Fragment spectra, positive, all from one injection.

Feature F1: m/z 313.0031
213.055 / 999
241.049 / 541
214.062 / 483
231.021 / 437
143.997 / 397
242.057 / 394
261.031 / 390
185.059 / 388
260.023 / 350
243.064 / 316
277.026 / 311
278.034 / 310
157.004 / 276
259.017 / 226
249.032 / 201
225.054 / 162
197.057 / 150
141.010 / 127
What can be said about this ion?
Ion C14H11Cl2O4+, likely [M+H]+ of C14H10Cl2O4; structure open. Eluted at 1.1 min.
Fragment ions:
- 141.010 = C7H6ClO+
- 157.004 = C7H6ClO2+
- 185.059 = C12H9O2+
- 213.055 = C13H9O3+ (CH2Cl2O lost)
- 225.054 = C14H9O3+ (H2Cl2O lost)
- 231.021 = C13H8ClO2+ (CH3ClO2 lost)
- 243.064 = C14H11O4+ (Cl2 lost)
- 249.032 = C13H10ClO3+ (CHClO lost)
- 259.017 = C14H8ClO3+ (H3ClO lost)
- 261.031 = C14H10ClO3+ (HClO lost)
- 277.026 = C14H10ClO4+ (HCl lost)

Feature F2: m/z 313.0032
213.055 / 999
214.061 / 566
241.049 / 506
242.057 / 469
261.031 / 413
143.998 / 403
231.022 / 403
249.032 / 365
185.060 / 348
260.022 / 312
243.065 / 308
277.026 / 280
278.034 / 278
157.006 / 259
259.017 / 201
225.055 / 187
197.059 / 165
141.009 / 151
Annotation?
Ion C14H11Cl2O4+, likely [M+H]+ of C14H10Cl2O4; structure open. Eluted at 1.1 min.
Fragment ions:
- 141.009 = C7H6ClO+
- 157.006 = C7H6ClO2+
- 185.060 = C12H9O2+
- 197.059 = C13H9O2+
- 213.055 = C13H9O3+ (CH2Cl2O lost)
- 225.055 = C14H9O3+ (H2Cl2O lost)
- 231.022 = C13H8ClO2+ (CH3ClO2 lost)
- 243.065 = C14H11O4+ (Cl2 lost)
- 249.032 = C13H10ClO3+ (CHClO lost)
- 259.017 = C14H8ClO3+ (H3ClO lost)
- 261.031 = C14H10ClO3+ (HClO lost)
- 277.026 = C14H10ClO4+ (HCl lost)

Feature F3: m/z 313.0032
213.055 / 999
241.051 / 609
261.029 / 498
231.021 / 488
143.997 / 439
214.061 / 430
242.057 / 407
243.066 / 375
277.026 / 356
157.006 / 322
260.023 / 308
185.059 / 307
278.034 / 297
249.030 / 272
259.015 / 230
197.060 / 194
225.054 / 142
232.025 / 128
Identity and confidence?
Ion C14H11Cl2O4+, likely [M+H]+ of C14H10Cl2O4; structure open. Eluted at 1.1 min.
Fragment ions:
- 157.006 = C7H6ClO2+
- 185.059 = C12H9O2+
- 197.060 = C13H9O2+
- 213.055 = C13H9O3+ (CH2Cl2O lost)
- 225.054 = C14H9O3+ (H2Cl2O lost)
- 231.021 = C13H8ClO2+ (CH3ClO2 lost)
- 243.066 = C14H11O4+ (Cl2 lost)
- 249.030 = C13H10ClO3+ (CHClO lost)
- 259.015 = C14H8ClO3+ (H3ClO lost)
- 261.029 = C14H10ClO3+ (HClO lost)
- 277.026 = C14H10ClO4+ (HCl lost)

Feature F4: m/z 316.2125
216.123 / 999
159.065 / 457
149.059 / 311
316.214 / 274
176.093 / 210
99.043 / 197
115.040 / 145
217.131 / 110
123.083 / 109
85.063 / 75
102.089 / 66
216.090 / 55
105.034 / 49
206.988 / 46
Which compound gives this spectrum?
[M+H]+ of C16H29NO5; a weak lead is COC(=O)CCC(=O)OCCN1C(C)(C)CC(O)CC1(C)C or something close to it. Eluted at 1.3 min.
Ranked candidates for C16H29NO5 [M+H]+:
- COC(=O)CCC(=O)OCCN1C(C)(C)CC(O)CC1(C)C 0.41
- C=C(CC(=O)OC)OOCCN1C(C)(C)CC(O)CC1(C)C 0.07
- COC(=O)CCC(=O)OCCN1C(C)(C)CCC(O)C1(C)C 0.05
- none of these 0.47
Fragment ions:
- 99.043 = C5H7O2+
- 105.034 = C7H5O+
- 115.040 = C5H7O3+
- 149.059 = C9H9O2+
- 159.065 = C7H11O4+
- 176.093 = C7H14NO4+
- 216.123 = C10H18NO4+
- 316.214 = C16H30NO5+ (precursor)

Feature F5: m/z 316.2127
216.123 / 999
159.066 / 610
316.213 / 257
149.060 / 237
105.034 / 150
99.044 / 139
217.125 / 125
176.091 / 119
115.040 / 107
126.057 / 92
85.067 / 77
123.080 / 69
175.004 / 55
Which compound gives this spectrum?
[M+H]+ of C16H29NO5; a weak lead is COC(=O)CCC(=O)OCCN1C(C)(C)CC(O)CC1(C)C or something close to it. Eluted at 1.4 min.
Ranked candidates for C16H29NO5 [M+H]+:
- COC(=O)CCC(=O)OCCN1C(C)(C)CC(O)CC1(C)C 0.41
- C=C(CC(=O)OC)OOCCN1C(C)(C)CC(O)CC1(C)C 0.07
- COC(=O)CCC(=O)OCCN1C(C)(C)CCC(O)C1(C)C 0.05
- none of these 0.47
Fragment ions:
- 99.044 = C5H7O2+
- 105.034 = C7H5O+
- 115.040 = C5H7O3+
- 123.080 = C8H11O+
- 149.060 = C9H9O2+
- 159.066 = C7H11O4+
- 176.091 = C7H14NO4+
- 216.123 = C10H18NO4+
- 316.213 = C16H30NO5+ (precursor)

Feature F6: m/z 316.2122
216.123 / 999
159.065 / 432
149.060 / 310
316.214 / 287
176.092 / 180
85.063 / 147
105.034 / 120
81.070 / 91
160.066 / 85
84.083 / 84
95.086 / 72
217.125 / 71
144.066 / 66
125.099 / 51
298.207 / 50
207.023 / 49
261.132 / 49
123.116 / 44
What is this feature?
Tentatively COC(=O)CCC(=O)OCCN1C(C)(C)CC(O)CC1(C)C (C16H29NO5, [M+H]+). Eluted at 1.5 min.
Ranked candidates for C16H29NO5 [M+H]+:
- COC(=O)CCC(=O)OCCN1C(C)(C)CC(O)CC1(C)C 0.51
- C=C(CC(=O)OC)OOCCN1C(C)(C)CC(O)CC1(C)C 0.06
- COC(=O)CCC(=O)OCCN1C(C)(C)CCC(O)C1(C)C 0.03
- none of these 0.40
Fragment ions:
- 81.070 = C6H9+
- 95.086 = C7H11+
- 105.034 = C7H5O+
- 123.116 = C9H15+
- 144.066 = C6H10NO3+
- 149.060 = C9H9O2+
- 159.065 = C7H11O4+
- 176.092 = C7H14NO4+
- 216.123 = C10H18NO4+
- 316.214 = C16H30NO5+ (precursor)

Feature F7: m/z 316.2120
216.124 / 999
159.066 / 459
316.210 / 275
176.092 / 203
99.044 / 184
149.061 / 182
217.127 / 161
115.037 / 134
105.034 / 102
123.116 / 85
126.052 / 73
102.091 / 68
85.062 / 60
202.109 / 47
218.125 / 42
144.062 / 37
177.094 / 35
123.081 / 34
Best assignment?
Tentatively COC(=O)CCC(=O)OCCN1C(C)(C)CC(O)CC1(C)C (C16H29NO5, [M+H]+). Eluted at 1.5 min.
Ranked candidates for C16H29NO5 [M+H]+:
- COC(=O)CCC(=O)OCCN1C(C)(C)CC(O)CC1(C)C 0.52
- C=C(CC(=O)OC)OOCCN1C(C)(C)CC(O)CC1(C)C 0.06
- COC(=O)CCC(=O)OCCN1C(C)(C)CCC(O)C1(C)C 0.03
- none of these 0.39
Fragment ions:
- 99.044 = C5H7O2+
- 102.091 = C5H12NO+
- 105.034 = C7H5O+
- 123.116 = C9H15+
- 149.061 = C9H9O2+
- 159.066 = C7H11O4+
- 176.092 = C7H14NO4+
- 202.109 = C9H16NO4+
- 216.124 = C10H18NO4+
- 316.210 = C16H30NO5+ (precursor)

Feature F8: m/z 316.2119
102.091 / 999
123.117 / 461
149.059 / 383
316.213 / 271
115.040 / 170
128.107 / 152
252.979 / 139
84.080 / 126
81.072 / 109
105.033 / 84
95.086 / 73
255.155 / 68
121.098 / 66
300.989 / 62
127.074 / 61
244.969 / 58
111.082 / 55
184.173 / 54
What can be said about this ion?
Ion C16H30NO5+, likely [M+H]+ of C16H29NO5; structure open. Eluted at 2.2 min.
Ranked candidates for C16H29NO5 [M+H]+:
- COC(=O)CCC(=O)OCCN1C(C)(C)CC(O)CC1(C)C 0.21
- COC(=O)CCC(=O)OC1CC(C)(C)N(CCO)C(C)(C)C1 (in silico) 0.06
- none of these 0.73
Fragment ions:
- 84.080 = C5H10N+
- 95.086 = C7H11+
- 102.091 = C5H12NO+
- 105.033 = C7H5O+
- 115.040 = C5H7O3+
- 123.117 = C9H15+
- 128.107 = C7H14NO+
- 149.059 = C9H9O2+
- 316.213 = C16H30NO5+ (precursor)

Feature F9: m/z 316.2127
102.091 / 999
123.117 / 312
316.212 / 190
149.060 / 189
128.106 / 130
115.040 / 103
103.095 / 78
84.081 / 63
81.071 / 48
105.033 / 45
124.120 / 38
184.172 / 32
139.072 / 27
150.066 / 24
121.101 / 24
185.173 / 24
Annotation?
Ion C16H30NO5+, likely [M+H]+ of C16H29NO5; structure open. Class: Fatty Acyls. Eluted at 2.2 min.
Ranked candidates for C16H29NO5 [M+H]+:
- COC(=O)CCC(=O)OCCN1C(C)(C)CC(O)CC1(C)C 0.11
- CC1(C)CC(OC(=O)CCCC(=O)O)CC(C)(C)N1CCO (in silico) 0.03
- COC(=O)CCC(=O)OC1CC(C)(C)N(CCO)C(C)(C)C1 (in silico) 0.03
- none of these 0.83
Fragment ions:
- 81.071 = C6H9+
- 84.081 = C5H10N+
- 102.091 = C5H12NO+
- 105.033 = C7H5O+
- 115.040 = C5H7O3+
- 123.117 = C9H15+
- 128.106 = C7H14NO+
- 149.060 = C9H9O2+
- 316.212 = C16H30NO5+ (precursor)

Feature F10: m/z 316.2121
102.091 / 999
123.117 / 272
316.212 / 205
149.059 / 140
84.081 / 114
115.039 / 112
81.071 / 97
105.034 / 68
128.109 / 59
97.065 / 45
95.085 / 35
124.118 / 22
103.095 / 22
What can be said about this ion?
Ion C16H30NO5+, likely [M+H]+ of C16H29NO5; structure open. Class: Fatty Acyls. Eluted at 2.3 min.
Ranked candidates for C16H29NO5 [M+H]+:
- COC(=O)CCC(=O)OCCN1C(C)(C)CC(O)CC1(C)C 0.11
- CC1(C)CC(OC(=O)CCCC(=O)O)CC(C)(C)N1CCO (in silico) 0.03
- COC(=O)CCC(=O)OC1CC(C)(C)N(CCO)C(C)(C)C1 (in silico) 0.03
- none of these 0.83
Fragment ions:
- 81.071 = C6H9+
- 84.081 = C5H10N+
- 97.065 = C6H9O+
- 102.091 = C5H12NO+
- 105.034 = C7H5O+
- 115.039 = C5H7O3+
- 123.117 = C9H15+
- 149.059 = C9H9O2+
- 316.212 = C16H30NO5+ (precursor)

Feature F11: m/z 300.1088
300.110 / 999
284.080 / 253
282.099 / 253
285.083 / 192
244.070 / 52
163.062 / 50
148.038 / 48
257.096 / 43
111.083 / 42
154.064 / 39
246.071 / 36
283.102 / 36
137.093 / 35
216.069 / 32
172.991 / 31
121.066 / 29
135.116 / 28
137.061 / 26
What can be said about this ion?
Ion formula probably C14H14N5O3+. Eluted at 2.4 min.

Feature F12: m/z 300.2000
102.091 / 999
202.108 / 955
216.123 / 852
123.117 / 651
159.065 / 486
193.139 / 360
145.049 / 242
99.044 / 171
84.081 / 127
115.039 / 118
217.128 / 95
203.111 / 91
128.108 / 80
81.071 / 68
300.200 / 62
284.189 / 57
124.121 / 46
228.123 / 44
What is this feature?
Likely magnesium adduct ion: MgC12H31NO4Na+. Eluted at 2.6 min.

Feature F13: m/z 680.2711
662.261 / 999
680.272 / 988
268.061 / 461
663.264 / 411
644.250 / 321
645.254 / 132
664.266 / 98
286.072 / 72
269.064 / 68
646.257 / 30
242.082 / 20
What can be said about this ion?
Formula candidates: C36H42NO12+ 0.74; C34H43NNaO12+ 0.18. If right, neutral C36H41NO12, [M+H]+. Under C36H42NO12+: main product ions: 662.261 C36H40NO11+, 644.250 C36H38NO10+, 286.072 C15H12NO5+, 268.061 C15H10NO4+. Precursor loses H2O to 662.261, 2 H2O to 644.250. Eluted at 3.2 min.

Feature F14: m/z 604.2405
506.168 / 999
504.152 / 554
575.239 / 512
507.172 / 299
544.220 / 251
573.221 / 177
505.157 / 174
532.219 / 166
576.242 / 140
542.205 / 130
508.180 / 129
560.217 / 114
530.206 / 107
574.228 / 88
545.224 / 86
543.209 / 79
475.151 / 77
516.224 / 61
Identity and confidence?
Formula candidates: C30H38NO12+ 0.19. Precursor loses C2H4O2 to 544.220. Eluted at 3.3 min.

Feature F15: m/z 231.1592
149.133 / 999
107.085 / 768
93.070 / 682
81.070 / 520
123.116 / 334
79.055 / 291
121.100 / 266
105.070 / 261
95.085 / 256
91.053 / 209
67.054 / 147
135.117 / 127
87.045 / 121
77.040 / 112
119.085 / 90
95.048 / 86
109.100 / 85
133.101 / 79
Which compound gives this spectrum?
[M+H]+ of C12H22O4; a weak lead is Dodecanedioic acid, O=C(O)CCCCCCCCCCC(=O)O or something close to it. Class: Fatty Acyls. Eluted at 3.3 min.
Ranked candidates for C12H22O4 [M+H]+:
- Dodecanedioic acid, O=C(O)CCCCCCCCCCC(=O)O 0.53
- none of these 0.47
Fragment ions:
- 67.054 = C5H7+
- 77.040 = C6H5+
- 79.055 = C6H7+
- 81.070 = C6H9+
- 87.045 = C4H7O2+
- 91.053 = C7H7+
- 93.070 = C7H9+
- 95.085 = C7H11+
- 105.070 = C8H9+
- 107.085 = C8H11+
- 109.100 = C8H13+
- 119.085 = C9H11+
- 121.100 = C9H13+
- 123.116 = C9H15+
- 133.101 = C10H13+ (C2H10O4 lost)
- 135.117 = C10H15+ (C2H8O4 lost)
- 149.133 = C11H17+ (CH6O4 lost)

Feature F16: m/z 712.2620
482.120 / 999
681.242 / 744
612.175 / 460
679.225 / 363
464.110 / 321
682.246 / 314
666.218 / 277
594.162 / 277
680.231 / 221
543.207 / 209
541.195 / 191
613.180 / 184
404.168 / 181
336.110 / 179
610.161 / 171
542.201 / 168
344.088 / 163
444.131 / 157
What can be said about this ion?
Formula candidates: C36H42NO14+ 0.10. Precursor loses C2H6O to 666.218. Eluted at 3.3 min.

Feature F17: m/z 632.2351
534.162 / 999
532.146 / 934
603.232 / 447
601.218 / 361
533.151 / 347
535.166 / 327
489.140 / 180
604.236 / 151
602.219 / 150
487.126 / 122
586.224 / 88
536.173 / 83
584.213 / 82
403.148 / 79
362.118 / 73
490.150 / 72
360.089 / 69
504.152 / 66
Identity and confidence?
Formula candidates: C31H38NO13+ 0.19. Eluted at 3.4 min.

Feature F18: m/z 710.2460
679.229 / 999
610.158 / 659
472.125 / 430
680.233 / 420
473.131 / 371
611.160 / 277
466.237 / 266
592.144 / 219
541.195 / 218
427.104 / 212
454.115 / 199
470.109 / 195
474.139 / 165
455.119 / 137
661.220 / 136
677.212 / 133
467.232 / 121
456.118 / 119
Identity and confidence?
Formula candidates: C36H40NO14+ 0.14. Eluted at 3.4 min.

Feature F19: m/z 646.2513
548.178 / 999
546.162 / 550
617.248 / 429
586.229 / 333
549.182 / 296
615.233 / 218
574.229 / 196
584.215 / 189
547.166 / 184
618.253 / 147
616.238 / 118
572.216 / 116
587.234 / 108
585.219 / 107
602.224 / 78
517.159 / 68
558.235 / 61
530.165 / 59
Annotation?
Formula candidates: C32H40NO13+ 0.14. Precursor loses CH2O to 616.238, C2H4O2 to 586.229. Eluted at 3.5 min.

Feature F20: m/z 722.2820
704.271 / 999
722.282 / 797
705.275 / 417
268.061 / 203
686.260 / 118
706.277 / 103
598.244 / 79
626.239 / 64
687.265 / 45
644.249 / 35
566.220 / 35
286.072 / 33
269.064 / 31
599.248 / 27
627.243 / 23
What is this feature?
Formula candidates: C38H44NO13+ 0.56. If right, neutral C38H43NO13, [M+H]+. Under C38H44NO13+: assigned ions: 704.271 C38H42NO12+, 686.260 C38H40NO11+, 626.239 C36H36NO9+, 598.244 C35H36NO8+, 268.061 C15H10NO4+. Precursor loses H2O to 704.271, 2 H2O to 686.260. Eluted at 3.6 min.

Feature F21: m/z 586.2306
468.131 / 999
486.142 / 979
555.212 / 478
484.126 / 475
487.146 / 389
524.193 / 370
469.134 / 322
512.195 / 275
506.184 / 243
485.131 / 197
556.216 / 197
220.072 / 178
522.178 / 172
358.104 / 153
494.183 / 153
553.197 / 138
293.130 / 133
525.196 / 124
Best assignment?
Formula candidates: C30H36NO11+ 0.24. Eluted at 3.6 min.

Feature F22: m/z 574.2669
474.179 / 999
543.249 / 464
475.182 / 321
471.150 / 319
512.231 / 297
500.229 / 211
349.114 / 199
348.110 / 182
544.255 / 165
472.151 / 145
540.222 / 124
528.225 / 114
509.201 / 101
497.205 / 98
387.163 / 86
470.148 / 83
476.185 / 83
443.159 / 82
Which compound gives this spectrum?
Formula candidates: C30H40NO10+ 0.25. Precursor loses C2H6O to 528.225. Eluted at 3.6 min.

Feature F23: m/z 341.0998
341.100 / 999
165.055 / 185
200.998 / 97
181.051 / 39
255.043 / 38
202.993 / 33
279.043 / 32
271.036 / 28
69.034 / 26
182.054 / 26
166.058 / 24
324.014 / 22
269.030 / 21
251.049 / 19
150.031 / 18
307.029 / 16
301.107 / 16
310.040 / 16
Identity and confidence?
Ion formula probably C17H18NaO6+. Eluted at 3.8 min.
Fragment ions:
- 69.034 = C4H5O+
- 165.055 = C9H9O3+
- 181.051 = C9H9O4+
- 301.107 = C17H17O5+ (HNaO lost)
- 341.100 = C17H18NaO6+ (precursor)

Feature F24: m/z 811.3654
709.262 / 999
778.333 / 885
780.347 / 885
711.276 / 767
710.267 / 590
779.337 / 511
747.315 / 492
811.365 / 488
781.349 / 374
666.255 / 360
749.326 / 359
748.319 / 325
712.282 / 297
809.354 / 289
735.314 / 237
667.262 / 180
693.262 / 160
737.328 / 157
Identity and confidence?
Precursor loses CH4O to 779.337. Eluted at 4.0 min.

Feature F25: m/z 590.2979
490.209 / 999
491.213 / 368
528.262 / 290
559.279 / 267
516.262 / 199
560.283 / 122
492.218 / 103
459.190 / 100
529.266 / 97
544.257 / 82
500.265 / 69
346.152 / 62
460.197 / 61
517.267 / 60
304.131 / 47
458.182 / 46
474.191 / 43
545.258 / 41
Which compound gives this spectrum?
Formula candidates: C31H44NO10+ 0.12. Eluted at 4.1 min.

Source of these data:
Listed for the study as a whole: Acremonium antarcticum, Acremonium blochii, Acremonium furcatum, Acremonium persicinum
Acquired on: impact HD
Preparation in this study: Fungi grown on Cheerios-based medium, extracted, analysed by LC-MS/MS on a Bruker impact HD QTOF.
This injection: method: LC-MS/MS, Bruker impact HD; medium: Cheerios-based medium
Study: Metabolomic fungi samples grown on a Cheerios-based medium
Keywords: Metabolomic, fungi, Microbes, Cheerios
